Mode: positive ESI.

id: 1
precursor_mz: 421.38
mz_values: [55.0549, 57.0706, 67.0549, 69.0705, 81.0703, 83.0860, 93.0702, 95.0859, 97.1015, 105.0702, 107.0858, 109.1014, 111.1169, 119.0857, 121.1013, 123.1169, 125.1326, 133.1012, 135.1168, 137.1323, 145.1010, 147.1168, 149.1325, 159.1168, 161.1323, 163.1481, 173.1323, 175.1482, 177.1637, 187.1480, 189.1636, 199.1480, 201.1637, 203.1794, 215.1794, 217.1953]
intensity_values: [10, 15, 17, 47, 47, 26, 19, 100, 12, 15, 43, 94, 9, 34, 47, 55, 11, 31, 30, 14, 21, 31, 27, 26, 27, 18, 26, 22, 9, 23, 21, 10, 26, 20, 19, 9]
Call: Low-mass fragments fit 173.1323 C13H17+, 163.1481 C12H19+, 161.1323 C12H17+, 159.1168 C12H15+, 149.1325 C11H17+, 147.1168 C11H15+, 145.1010 C11H13+, 137.1323 C10H17+, 125.1326 C9H17+, 123.1169 C9H15+, 119.0857 C9H11+, 111.1169 C8H15+, 109.1014 C8H13+, 107.0858 C8H11+, 105.0702 C8H9+, 97.1015 C7H13+, 95.0859 C7H11+, 93.0702 C7H9+, 83.0860 C6H11+, 81.0703 C6H9+, 69.0705 C5H9+. No formula scored well. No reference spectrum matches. It comes off at 7.4 min.

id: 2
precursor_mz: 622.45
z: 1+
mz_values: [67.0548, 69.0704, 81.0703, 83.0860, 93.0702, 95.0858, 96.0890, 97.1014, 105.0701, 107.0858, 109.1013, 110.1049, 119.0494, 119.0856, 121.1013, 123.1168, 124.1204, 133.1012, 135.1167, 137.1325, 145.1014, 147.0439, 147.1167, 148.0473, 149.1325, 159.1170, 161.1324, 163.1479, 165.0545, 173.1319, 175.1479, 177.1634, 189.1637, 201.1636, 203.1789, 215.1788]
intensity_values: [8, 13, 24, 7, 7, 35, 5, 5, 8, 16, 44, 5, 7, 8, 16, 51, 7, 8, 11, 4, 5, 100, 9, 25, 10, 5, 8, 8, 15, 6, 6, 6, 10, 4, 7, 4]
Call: Low-mass fragments fit 163.1479 C12H19+, 161.1324 C12H17+, 159.1170 C12H15+, 149.1325 C11H17+, 147.1167 C11H15+, 145.1014 C11H13+, 123.1168 C9H15+, 119.0856 C9H11+, 109.1013 C8H13+, 107.0858 C8H11+, 105.0701 C8H9+, 97.1014 C7H13+, 95.0858 C7H11+, 93.0702 C7H9+, 83.0860 C6H11+, 81.0703 C6H9+, 69.0704 C5H9+, 67.0548 C5H7+. No formula scored well. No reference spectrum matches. It comes off at 7.4 min.

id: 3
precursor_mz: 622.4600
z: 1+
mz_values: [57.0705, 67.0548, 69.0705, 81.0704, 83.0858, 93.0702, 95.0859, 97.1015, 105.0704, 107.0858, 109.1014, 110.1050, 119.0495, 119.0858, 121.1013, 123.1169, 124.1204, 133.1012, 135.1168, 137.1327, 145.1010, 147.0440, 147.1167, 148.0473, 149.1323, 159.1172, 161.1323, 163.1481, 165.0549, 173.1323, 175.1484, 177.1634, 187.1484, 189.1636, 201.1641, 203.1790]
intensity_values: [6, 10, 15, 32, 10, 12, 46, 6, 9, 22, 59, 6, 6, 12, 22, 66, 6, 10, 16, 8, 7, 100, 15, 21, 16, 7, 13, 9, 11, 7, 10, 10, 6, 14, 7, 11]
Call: Low-mass fragments fit 173.1323 C13H17+, 163.1481 C12H19+, 161.1323 C12H17+, 159.1172 C12H15+, 149.1323 C11H17+, 147.1167 C11H15+, 145.1010 C11H13+, 137.1327 C10H17+, 123.1169 C9H15+, 119.0858 C9H11+, 109.1014 C8H13+, 107.0858 C8H11+, 105.0704 C8H9+, 97.1015 C7H13+, 95.0859 C7H11+, 93.0702 C7H9+, 83.0858 C6H11+, 81.0704 C6H9+, 69.0705 C5H9+, 67.0548 C5H7+. No formula scored well. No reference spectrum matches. It comes off at 7.7 min.

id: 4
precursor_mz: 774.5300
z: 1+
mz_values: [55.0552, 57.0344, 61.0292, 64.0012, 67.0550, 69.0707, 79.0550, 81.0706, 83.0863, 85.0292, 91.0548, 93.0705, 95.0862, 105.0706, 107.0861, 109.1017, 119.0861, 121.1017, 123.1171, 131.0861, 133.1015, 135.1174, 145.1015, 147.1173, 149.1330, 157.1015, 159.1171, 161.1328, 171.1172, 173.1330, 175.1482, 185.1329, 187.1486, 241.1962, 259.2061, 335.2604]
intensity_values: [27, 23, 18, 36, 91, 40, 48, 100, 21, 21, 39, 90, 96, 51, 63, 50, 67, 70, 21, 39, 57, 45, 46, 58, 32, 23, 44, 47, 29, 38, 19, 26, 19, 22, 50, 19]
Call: Low-mass fragments fit 173.1330 C13H17+, 171.1172 C13H15+, 161.1328 C12H17+, 159.1171 C12H15+, 157.1015 C12H13+, 149.1330 C11H17+, 147.1173 C11H15+, 145.1015 C11H13+, 131.0861 C10H11+, 123.1171 C9H15+, 119.0861 C9H11+, 109.1017 C8H13+, 107.0861 C8H11+, 93.0705 C7H9+, 91.0548 C7H7+. Commonly read as 91.0548 (benzyl or tropylium), though other structures fit. No formula scored well. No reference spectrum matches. It comes off at 7.9 min.

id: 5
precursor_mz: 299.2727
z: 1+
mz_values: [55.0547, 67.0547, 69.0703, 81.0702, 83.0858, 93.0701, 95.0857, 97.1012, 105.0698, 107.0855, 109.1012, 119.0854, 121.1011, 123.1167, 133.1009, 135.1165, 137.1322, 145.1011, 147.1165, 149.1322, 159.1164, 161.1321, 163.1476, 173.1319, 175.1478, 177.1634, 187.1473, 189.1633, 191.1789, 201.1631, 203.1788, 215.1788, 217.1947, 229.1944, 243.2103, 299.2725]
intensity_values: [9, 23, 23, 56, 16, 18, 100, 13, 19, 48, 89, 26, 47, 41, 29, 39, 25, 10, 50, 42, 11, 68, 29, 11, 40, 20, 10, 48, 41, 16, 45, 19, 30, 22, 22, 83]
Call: Low-mass fragments fit 149.1322 C11H17+, 147.1165 C11H15+, 145.1011 C11H13+, 137.1322 C10H17+, 123.1167 C9H15+, 119.0854 C9H11+, 109.1012 C8H13+, 107.0855 C8H11+, 105.0698 C8H9+, 97.1012 C7H13+, 95.0857 C7H11+, 93.0701 C7H9+, 83.0858 C6H11+, 81.0702 C6H9+, 69.0703 C5H9+, 67.0547 C5H7+, 55.0547 C4H7+. No formula scored well. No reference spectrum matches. It comes off at 7.9 min.

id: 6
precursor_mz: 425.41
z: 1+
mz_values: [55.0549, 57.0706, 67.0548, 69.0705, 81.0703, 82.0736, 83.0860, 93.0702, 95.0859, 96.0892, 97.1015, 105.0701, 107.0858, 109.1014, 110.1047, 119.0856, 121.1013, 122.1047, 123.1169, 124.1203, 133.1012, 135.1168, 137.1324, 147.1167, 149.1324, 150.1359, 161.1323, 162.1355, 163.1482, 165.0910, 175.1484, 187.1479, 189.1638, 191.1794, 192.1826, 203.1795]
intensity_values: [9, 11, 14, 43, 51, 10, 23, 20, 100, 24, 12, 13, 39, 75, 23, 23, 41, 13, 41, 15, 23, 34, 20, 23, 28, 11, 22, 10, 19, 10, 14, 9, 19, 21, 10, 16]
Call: Low-mass fragments fit 163.1482 C12H19+, 161.1323 C12H17+, 149.1324 C11H17+, 147.1167 C11H15+, 137.1324 C10H17+, 123.1169 C9H15+, 119.0856 C9H11+, 109.1014 C8H13+, 107.0858 C8H11+, 105.0701 C8H9+, 97.1015 C7H13+, 95.0859 C7H11+, 93.0702 C7H9+, 83.0860 C6H11+, 81.0703 C6H9+, 69.0705 C5H9+, 67.0548 C5H7+. No formula scored well. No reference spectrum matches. It comes off at 7.9 min.

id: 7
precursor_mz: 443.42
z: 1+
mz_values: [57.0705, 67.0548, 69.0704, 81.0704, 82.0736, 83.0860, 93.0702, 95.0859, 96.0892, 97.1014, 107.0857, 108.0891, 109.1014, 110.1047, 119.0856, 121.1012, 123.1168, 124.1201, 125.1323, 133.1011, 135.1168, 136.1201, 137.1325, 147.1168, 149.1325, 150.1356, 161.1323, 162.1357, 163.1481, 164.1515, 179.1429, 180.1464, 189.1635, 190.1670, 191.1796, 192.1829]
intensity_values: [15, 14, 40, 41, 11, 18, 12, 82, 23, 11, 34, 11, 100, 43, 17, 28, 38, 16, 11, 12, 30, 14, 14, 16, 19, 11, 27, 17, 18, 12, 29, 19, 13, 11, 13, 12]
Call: Low-mass fragments fit 163.1481 C12H19+, 161.1323 C12H17+, 149.1325 C11H17+, 147.1168 C11H15+, 137.1325 C10H17+, 125.1323 C9H17+, 123.1168 C9H15+, 119.0856 C9H11+, 109.1014 C8H13+, 107.0857 C8H11+, 97.1014 C7H13+, 95.0859 C7H11+, 93.0702 C7H9+, 83.0860 C6H11+, 81.0704 C6H9+, 69.0704 C5H9+, 67.0548 C5H7+. No formula scored well. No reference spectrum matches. It comes off at 7.9 min.

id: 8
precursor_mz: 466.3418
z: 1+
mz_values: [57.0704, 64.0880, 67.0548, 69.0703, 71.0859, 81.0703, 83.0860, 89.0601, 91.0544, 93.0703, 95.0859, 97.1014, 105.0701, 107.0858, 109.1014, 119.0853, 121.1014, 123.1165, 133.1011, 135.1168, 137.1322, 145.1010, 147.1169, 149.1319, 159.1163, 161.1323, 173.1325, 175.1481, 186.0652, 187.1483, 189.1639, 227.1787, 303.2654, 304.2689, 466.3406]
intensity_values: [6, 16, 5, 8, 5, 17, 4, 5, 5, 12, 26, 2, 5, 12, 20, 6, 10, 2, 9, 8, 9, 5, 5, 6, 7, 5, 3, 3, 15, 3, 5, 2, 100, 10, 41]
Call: Low-mass fragments fit 147.1169 C11H15+, 137.1322 C10H17+, 119.0853 C9H11+, 109.1014 C8H13+, 107.0858 C8H11+, 105.0701 C8H9+, 95.0859 C7H11+, 93.0703 C7H9+, 91.0544 C7H7+, 89.0601 C4H9O2+, 81.0703 C6H9+, 71.0859 C5H11+, 69.0703 C5H9+, 67.0548 C5H7+, 57.0704 C4H9+. No formula scored well. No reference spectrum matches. It comes off at 8.2 min.

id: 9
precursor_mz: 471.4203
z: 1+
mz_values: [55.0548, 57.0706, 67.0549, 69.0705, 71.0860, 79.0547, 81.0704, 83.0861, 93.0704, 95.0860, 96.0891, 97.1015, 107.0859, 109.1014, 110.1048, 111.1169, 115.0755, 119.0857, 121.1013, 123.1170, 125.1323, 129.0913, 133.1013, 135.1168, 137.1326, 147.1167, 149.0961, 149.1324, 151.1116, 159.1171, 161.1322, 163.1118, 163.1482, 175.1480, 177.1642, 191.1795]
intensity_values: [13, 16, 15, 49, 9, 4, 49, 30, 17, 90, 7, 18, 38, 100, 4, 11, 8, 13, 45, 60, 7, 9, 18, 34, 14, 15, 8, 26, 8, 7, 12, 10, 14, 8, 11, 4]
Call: Low-mass fragments fit 163.1482 C12H19+, 163.1118 C11H15O+, 161.1322 C12H17+, 159.1171 C12H15+, 151.1116 C10H15O+, 149.1324 C11H17+, 149.0961 C10H13O+, 147.1167 C11H15+, 137.1326 C10H17+, 129.0913 C7H13O2+, 125.1323 C9H17+, 123.1170 C9H15+, 119.0857 C9H11+, 115.0755 C6H11O2+, 111.1169 C8H15+, 109.1014 C8H13+, 107.0859 C8H11+, 97.1015 C7H13+, 95.0860 C7H11+, 93.0704 C7H9+, 83.0861 C6H11+, 81.0704 C6H9+, 71.0860 C5H11+, 55.0548 C4H7+. No formula scored well. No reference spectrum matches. It comes off at 8.7 min.

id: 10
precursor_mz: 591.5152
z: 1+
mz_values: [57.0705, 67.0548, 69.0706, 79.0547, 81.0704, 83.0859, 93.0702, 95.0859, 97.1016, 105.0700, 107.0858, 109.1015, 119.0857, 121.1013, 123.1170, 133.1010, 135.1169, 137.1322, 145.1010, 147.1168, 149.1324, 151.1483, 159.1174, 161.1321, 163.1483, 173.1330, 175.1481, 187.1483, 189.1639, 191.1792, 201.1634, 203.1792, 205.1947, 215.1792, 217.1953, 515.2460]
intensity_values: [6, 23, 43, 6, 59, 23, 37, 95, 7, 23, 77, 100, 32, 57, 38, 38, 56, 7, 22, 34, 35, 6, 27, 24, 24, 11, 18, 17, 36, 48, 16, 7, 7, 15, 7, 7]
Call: Low-mass fragments fit 173.1330 C13H17+, 163.1483 C12H19+, 161.1321 C12H17+, 159.1174 C12H15+, 151.1483 C11H19+, 149.1324 C11H17+, 147.1168 C11H15+, 145.1010 C11H13+, 137.1322 C10H17+, 123.1170 C9H15+, 119.0857 C9H11+, 109.1015 C8H13+, 107.0858 C8H11+, 105.0700 C8H9+, 97.1016 C7H13+, 95.0859 C7H11+, 93.0702 C7H9+, 83.0859 C6H11+, 81.0704 C6H9+, 79.0547 C6H7+, 67.0548 C5H7+. No formula scored well. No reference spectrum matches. It comes off at 8.9 min.

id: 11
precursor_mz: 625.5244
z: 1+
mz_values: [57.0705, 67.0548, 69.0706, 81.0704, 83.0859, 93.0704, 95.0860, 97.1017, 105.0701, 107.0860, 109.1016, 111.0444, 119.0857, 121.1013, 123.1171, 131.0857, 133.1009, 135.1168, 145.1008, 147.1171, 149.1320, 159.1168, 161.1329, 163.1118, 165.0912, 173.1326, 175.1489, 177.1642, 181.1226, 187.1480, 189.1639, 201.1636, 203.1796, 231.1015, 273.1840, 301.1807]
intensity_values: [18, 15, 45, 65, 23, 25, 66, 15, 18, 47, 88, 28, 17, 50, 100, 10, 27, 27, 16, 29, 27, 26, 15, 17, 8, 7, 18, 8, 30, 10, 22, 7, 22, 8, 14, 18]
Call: Low-mass fragments fit 173.1326 C13H17+, 165.0912 C10H13O2+, 163.1118 C11H15O+, 161.1329 C12H17+, 159.1168 C12H15+, 147.1171 C11H15+, 145.1008 C11H13+, 131.0857 C10H11+, 123.1171 C9H15+, 119.0857 C9H11+, 111.0444 C6H7O2+, 109.1016 C8H13+, 107.0860 C8H11+, 105.0701 C8H9+, 97.1017 C7H13+, 95.0860 C7H11+, 93.0704 C7H9+, 83.0859 C6H11+, 81.0704 C6H9+, 67.0548 C5H7+. No formula scored well. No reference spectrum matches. It comes off at 9.1 min.

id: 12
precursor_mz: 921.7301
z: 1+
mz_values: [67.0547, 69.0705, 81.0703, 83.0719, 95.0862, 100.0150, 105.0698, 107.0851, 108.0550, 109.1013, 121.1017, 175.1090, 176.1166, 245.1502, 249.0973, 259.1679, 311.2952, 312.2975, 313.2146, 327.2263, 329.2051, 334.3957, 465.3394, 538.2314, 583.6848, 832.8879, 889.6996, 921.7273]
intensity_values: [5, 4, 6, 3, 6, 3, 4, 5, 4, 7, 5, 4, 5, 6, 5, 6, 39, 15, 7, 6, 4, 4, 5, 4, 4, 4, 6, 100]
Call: Low-mass fragments fit 109.1013 C8H13+, 105.0698 C8H9+, 81.0703 C6H9+, 69.0705 C5H9+, 67.0547 C5H7+. No formula scored well. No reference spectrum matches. It comes off at 9.7 min.

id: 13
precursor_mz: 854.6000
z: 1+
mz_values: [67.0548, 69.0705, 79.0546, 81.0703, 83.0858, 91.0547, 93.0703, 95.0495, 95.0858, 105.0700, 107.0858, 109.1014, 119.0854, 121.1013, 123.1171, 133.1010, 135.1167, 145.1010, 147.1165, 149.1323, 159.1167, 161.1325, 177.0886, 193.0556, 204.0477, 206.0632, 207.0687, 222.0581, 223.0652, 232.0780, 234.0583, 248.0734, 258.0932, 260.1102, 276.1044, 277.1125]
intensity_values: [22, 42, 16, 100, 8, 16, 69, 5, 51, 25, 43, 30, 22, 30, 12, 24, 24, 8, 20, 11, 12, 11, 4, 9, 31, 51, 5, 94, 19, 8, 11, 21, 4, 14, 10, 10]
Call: Low-mass fragments fit 161.1325 C12H17+, 159.1167 C12H15+, 149.1323 C11H17+, 147.1165 C11H15+, 145.1010 C11H13+, 123.1171 C9H15+, 119.0854 C9H11+, 109.1014 C8H13+, 107.0858 C8H11+, 105.0700 C8H9+, 95.0858 C7H11+, 93.0703 C7H9+, 91.0547 C7H7+, 83.0858 C6H11+, 81.0703 C6H9+, 79.0546 C6H7+, 69.0705 C5H9+, 67.0548 C5H7+. Commonly read as 91.0547 (benzyl or tropylium), though other structures fit. No formula scored well. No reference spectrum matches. It comes off at 10.0 min.

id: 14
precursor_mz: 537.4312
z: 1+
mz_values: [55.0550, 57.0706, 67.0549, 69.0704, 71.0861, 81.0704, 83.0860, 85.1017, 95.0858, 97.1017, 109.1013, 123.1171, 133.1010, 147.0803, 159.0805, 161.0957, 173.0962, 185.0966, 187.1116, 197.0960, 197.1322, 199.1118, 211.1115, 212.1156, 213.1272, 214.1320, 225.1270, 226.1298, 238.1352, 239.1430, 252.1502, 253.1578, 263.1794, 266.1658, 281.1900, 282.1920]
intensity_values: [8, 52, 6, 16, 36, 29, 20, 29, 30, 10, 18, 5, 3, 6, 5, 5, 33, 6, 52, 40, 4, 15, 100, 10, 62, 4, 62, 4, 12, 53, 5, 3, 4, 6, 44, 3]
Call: Low-mass fragments fit 123.1171 C9H15+, 109.1013 C8H13+, 97.1017 C7H13+, 95.0858 C7H11+, 85.1017 C6H13+, 83.0860 C6H11+, 81.0704 C6H9+, 71.0861 C5H11+, 69.0704 C5H9+, 67.0549 C5H7+. No formula scored well. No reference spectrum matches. It comes off at 10.1 min.

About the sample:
Organism or sample type: Euphorbiaceae
Mass spectrometer: Q-Exactive Plus
Preparation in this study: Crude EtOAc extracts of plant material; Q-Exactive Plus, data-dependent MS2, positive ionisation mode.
Material: plant crude extract
Method: Q-Exactive Plus, ddMS2, positive mode
Extract: ethyl acetate
Setting: New Caledonia
Project: New Caledonian Euphorbiaceae part1
Keywords: euphorbiaceae, new-caledonia
MassIVE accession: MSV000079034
